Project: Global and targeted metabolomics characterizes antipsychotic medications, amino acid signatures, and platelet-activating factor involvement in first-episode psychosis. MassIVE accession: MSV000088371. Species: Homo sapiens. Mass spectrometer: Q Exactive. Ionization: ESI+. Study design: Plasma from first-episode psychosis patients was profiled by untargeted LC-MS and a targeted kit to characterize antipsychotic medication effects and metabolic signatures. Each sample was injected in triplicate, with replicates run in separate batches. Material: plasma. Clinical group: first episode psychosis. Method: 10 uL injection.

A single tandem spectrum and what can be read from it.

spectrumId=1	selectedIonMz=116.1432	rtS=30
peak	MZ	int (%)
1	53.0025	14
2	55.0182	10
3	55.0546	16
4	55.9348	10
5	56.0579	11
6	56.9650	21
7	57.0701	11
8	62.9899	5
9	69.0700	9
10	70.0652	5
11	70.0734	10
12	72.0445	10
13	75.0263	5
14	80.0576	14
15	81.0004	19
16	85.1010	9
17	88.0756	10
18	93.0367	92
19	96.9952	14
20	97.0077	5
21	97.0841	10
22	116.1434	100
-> Best ion formula, uncertain: C7H18N+. The call may need more than this one scan.
